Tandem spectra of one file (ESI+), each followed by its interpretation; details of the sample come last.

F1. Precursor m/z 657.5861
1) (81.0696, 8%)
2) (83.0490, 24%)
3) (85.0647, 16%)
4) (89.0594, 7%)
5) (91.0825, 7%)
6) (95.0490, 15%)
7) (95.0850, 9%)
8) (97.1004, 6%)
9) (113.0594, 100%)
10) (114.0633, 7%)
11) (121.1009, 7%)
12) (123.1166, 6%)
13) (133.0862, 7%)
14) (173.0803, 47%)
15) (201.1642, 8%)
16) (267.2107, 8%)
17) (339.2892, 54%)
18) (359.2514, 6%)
Ion C39H78NO6+, likely [M+NH4]+ of C39H74O6; structure open. What was isolated is the M+1 isotope of that ion. Elutes at 858 s. Energy setting: 30.

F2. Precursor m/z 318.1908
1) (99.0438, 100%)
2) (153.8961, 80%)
The ion is C15H28NO6+. This scan alone may not settle the call. Elutes at 858 s. Energy setting: 30.
Peak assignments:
- 99.0438: C5H7O2+

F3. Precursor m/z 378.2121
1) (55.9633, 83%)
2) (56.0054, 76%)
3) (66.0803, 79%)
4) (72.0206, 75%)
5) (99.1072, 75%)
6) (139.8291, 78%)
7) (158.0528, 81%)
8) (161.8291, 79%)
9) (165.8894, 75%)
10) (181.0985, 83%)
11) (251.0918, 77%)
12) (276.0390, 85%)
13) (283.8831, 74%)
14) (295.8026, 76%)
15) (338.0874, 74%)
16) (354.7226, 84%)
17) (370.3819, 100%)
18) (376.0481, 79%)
Best ion formula, uncertain: C17H32NO8+. This scan alone may not settle the call. Much of the strong signal is not assigned to this ion. Elutes at 857 s. Energy setting: 30.

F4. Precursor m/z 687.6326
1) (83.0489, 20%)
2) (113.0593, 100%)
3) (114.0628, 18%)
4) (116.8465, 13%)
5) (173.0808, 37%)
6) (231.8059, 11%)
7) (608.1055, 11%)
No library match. Formula: undetermined. By mass alone: 173.0808 C8H13O4+, 113.0593 C6H9O2+, 83.0489 C5H7O+. Elutes at 859 s. Energy setting: 30.

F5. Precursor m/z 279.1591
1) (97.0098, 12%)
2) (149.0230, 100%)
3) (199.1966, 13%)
Ion C16H23O4+, likely [M+H]+ of C16H22O4; structure open. Class: Benzene and substituted derivatives. Elutes at 860 s. Energy setting: 30.
Chance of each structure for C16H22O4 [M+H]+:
- Dibutyl phthalate, CCCCOC(=O)c1ccccc1C(=O)OCCCC: 0.34
- Diisobutyl phthalate, CC(C)COC(=O)c1ccccc1C(=O)OCC(C)C: 0.04
- Octyl hydrogen phthalate, CCCCCCCCOC(=O)c1ccccc1C(=O)O: 0.04
- none of these: 0.58
Peak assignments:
- 149.0230: C8H5O3+

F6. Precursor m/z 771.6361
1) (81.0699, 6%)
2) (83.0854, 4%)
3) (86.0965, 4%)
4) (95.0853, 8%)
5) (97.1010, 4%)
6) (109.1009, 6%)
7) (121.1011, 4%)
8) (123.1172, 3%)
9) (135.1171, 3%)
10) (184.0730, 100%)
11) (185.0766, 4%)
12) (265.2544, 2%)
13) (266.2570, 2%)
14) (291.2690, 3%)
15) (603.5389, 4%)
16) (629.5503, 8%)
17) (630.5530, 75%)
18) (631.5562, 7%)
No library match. Formula: undetermined. By mass alone: 109.1009 C8H13+, 95.0853 C7H11+, 81.0699 C6H9+. The spectrum may be mixed. Elutes at 860 s. Energy setting: 30.

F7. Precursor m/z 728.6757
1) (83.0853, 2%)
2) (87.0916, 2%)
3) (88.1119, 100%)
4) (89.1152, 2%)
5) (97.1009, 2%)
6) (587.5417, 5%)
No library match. Formula candidates: C44H90NO6+ 0.78. By mass alone: 88.1119 C5H14N+. Elutes at 860 s. Energy setting: 30.

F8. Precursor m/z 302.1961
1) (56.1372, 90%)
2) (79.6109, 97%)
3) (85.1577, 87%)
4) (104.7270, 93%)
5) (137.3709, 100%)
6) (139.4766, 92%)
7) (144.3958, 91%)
Best ion formula, uncertain: C15H28NO5+. This scan alone may not settle the call. Much of the strong signal is not assigned to this ion. Elutes at 859 s. Energy setting: 30.

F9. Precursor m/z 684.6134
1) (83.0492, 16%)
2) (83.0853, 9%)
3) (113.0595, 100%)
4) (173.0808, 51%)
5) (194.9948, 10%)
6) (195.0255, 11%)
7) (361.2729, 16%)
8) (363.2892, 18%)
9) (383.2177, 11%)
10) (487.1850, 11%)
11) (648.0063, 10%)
Best ion formula, uncertain: C41H82NO6+. This scan alone may not settle the call. Elutes at 859 s. Energy setting: 30.
Peak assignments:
- 83.0492: C5H7O+
- 83.0853: C6H11+
- 113.0595: C6H9O2+
- 173.0808: C8H13O4+
- 361.2729: C23H37O3+
- 363.2892: C23H39O3+

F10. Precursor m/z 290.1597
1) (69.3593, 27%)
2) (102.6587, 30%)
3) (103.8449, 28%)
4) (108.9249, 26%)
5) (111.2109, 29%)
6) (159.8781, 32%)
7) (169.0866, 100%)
The ion is C13H24NO6+. This scan alone may not settle the call. Much of the strong signal is not assigned to this ion. Elutes at 860 s. Energy setting: 30.

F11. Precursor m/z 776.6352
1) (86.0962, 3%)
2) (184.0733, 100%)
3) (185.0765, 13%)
Probably SM 38:1;O3, C43H88N2O7P, as [M]+. What was isolated is the M+1 isotope of that ion. Elutes at 856 s. Energy setting: 30.

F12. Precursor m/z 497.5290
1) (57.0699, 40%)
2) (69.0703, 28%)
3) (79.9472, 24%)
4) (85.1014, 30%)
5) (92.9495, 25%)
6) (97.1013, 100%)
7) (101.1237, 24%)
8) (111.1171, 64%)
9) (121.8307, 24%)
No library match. Formula candidates: C33H69O2+ 0.89. If right, neutral C33H68O2, [M+H]+. If C33H69O2+: peaks explained: 111.1171 C8H15+, 97.1013 C7H13+, 85.1014 C6H13+, 69.0703 C5H9+, 57.0699 C4H9+. Elutes at 858 s. Energy setting: 30.

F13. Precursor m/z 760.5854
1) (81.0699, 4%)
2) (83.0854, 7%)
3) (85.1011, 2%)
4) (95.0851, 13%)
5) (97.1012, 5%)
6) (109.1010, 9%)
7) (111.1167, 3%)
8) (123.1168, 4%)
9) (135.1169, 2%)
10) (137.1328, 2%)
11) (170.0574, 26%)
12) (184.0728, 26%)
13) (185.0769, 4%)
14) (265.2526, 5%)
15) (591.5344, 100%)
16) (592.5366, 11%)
[M+H]+ of C42H82NO8P; a weak lead is PE-NMe2(20:1(11Z)/15:0), CCCCCCCCC=CCCCCCCCCCC(=O)OCC(COP(=O)(O)OCCN(C)C)OC(=O)CCCCCCCCCCCCCC or something close to it. Class: Glycerophospholipids. Elutes at 860 s. Energy setting: 30.
Chance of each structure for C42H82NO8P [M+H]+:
- PE-NMe2(20:1(11Z)/15:0), CCCCCCCCC=CCCCCCCCCCC(=O)OCC(COP(=O)(O)OCCN(C)C)OC(=O)CCCCCCCCCCCCCC: 0.18
- PE-NMe2(15:0/20:1(11Z)), CCCCCCCCC=CCCCCCCCCCC(=O)OC(COC(=O)CCCCCCCCCCCCCC)COP(=O)(O)OCCN(C)C: 0.12
- CCCCCCCCC=CCCCCCCCC(=O)OCC(COP(=O)(O)OCCN(C)C)OC(=O)CCCCCCCCCCCCCCCC (in silico): 0.04
- none of these: 0.66
Peak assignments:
- 83.0854: C6H11+
- 95.0851: C7H11+
- 97.1012: C7H13+
- 109.1010: C8H13+
- 123.1168: C9H15+
- 170.0574: C4H13NO4P+
- 184.0728: C5H15NO4P+
- 265.2526: C18H33O+
- 591.5344: C38H71O4+

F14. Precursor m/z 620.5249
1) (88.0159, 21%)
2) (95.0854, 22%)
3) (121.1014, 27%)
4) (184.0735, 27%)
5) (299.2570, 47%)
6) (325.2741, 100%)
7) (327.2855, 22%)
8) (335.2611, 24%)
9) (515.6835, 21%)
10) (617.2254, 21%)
The ion is C38H70NO5+. Elutes at 860 s. Energy setting: 30.

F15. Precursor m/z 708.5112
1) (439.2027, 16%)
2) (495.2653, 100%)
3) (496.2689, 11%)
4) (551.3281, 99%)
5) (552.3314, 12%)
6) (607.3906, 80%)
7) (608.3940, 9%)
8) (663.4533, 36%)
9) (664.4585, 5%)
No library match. Formula candidates: C44H71NO4P+ 0.35. Mass differences fit C2H7N to 663.4533. Elutes at 860 s. Energy setting: 30.

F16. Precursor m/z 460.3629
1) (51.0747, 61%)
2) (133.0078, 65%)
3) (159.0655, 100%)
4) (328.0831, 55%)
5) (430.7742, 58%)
The ion is C25H50NO6+. This scan alone may not settle the call. Much of the strong signal is not assigned to this ion. The spectrum may be mixed. Elutes at 859 s. Energy setting: 30.

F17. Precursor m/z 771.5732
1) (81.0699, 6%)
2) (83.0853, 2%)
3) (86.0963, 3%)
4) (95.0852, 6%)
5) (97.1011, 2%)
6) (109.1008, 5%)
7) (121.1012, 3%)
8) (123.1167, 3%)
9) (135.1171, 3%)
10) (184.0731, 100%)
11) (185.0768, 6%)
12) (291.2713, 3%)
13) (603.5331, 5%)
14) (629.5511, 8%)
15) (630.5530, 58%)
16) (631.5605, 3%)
The ion is C43H81NO8P+. What was isolated is the M+1 isotope of that ion. Elutes at 858 s. Energy setting: 30.

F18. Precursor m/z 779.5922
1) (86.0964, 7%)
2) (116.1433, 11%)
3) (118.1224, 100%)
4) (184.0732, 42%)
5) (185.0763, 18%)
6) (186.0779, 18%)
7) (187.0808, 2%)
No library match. Formula: undetermined. By mass alone: 118.1224 C6H16NO+, 116.1433 C7H18N+, 86.0964 C5H12N+. The spectrum may be mixed. Elutes at 857 s. Energy setting: 30.

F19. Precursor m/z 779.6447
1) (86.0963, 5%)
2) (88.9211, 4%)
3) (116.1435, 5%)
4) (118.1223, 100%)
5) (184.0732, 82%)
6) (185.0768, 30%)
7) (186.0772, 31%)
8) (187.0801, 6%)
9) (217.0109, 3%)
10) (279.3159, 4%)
Tentatively the lipid PC O-35:1 (C43H86NO7P, [M+NH4]+). What was isolated is the M+2 isotope of that ion. Elutes at 858 s. Energy setting: 30.

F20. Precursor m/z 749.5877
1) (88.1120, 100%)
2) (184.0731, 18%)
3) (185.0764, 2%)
Lipid PC 33:0 (C41H82NO8P, [M+H]+); chains and positions are not fixed. What was isolated is the M+1 isotope of that ion. Elutes at 856 s. Energy setting: 30.

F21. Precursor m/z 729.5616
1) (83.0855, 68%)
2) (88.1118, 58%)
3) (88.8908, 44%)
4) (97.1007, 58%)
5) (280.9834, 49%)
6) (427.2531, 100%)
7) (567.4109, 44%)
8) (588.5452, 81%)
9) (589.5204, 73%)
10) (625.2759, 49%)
Best ion formula, uncertain: C41H79NO7P+. What was isolated is the M+1 isotope of that ion. Elutes at 857 s. Energy setting: 30.

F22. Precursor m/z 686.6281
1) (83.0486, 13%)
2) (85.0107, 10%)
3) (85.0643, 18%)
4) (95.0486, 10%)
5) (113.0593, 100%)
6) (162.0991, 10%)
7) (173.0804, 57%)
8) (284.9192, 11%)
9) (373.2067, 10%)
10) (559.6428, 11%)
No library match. Formula candidates: C41H84NO6+ 0.75. If right, neutral C41H80O6, [M+NH4]+. If C41H84NO6+: fragment formulas: 173.0804 C8H13O4+, 113.0593 C6H9O2+, 95.0486 C6H7O+, 85.0643 C5H9O+, 83.0486 C5H7O+. Elutes at 858 s. Energy setting: 30.

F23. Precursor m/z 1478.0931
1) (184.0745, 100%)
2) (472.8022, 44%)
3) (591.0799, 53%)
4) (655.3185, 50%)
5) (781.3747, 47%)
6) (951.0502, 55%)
The ion is C82H156N2NaO14P2+. This ion alone may not settle the call. Much of the strong signal is not assigned to this ion. Elutes at 857 s. Energy setting: 30.

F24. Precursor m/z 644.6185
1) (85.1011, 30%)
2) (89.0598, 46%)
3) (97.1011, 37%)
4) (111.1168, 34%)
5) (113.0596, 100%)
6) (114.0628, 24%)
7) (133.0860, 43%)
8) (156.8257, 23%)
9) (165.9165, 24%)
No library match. Formula: undetermined. By mass alone: 133.0860 C6H13O3+, 113.0596 C6H9O2+, 111.1168 C8H15+, 97.1011 C7H13+, 89.0598 C4H9O2+, 85.1011 C6H13+. Elutes at 858 s. Energy setting: 30.

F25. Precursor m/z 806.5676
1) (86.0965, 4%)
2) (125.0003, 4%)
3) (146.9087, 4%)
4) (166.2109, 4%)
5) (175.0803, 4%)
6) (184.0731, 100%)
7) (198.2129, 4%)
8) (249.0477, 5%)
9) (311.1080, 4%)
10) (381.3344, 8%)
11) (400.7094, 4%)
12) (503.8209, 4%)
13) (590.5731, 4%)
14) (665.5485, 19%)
Best ion formula, uncertain: C46H81NO8P+. Elutes at 858 s. Energy setting: 30.
Peak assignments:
- 86.0965: C5H12N+
- 184.0731: C5H15NO4P+
- 381.3344: C24H45O3+
- 665.5485: C44H73O4+

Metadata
Organism or sample type: Caenorhabditis elegans
Instrument: Thermo Orbitrap ID-X Tribrid
Time: day 1 adult
Method: positive mode lipidomics, C18
Genotype: wild type
Material: whole worms (day 1 adults)
Medium: NGM plates with OP50, 51 mM NaCl
Sample metadata: sample source: C.Elegans tissue
Study: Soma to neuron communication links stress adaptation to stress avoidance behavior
